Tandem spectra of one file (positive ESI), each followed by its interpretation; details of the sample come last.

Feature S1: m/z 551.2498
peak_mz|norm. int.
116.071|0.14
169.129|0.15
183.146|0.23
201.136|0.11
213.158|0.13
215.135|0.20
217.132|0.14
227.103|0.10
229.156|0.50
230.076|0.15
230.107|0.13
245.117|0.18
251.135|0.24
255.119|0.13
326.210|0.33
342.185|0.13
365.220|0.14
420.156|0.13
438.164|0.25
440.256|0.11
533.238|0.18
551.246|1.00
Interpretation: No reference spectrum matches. Ranked ion formulas (unconfirmed): C32H36N2NaO5+ (95% of fragment height). Mass differences fit H2O to 533.238. Fragments with one fitting formula: 116.071 C5H10NO2+. Observed at 233 s.

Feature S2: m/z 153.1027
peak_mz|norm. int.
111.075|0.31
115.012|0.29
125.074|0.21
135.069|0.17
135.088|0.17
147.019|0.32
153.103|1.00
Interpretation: Ion formula probably C8H13N2O+. A better scan would help confirm this. Observed at 279 s.

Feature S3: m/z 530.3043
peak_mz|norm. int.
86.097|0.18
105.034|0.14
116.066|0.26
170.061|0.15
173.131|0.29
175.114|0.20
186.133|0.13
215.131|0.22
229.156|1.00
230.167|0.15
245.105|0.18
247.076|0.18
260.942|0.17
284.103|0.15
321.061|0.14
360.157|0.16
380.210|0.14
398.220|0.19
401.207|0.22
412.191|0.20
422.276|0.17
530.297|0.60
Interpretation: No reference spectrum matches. Formula: undetermined. Fragments with one fitting formula: 86.097 C5H12N+. Observed at 287 s.

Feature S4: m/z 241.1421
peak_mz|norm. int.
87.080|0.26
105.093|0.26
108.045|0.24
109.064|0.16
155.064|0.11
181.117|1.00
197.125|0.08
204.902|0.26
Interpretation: Ion formula probably C13H21O4+. This ion alone may not settle the call. Much of the strong signal is not assigned to this ion. Observed at 298 s.

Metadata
Source: Staphylococcus epidermidis
Acquired on: maXis
Preparation in this study: Cultures in Tryptic Soy Broth, freeze-thawed to lyse cells, supernatant cleaned with Phree phospholipid removal plate using methanol, dried, resuspended in methanol with internal standard; LC-MS/MS on maXis qTOF.
Material: bacterial culture supernatant extract
Medium: Tryptic Soy Broth
Extract: methanol
Setting: healthy human skin isolate
Dataset: Staphylococcus healthy skin isolates
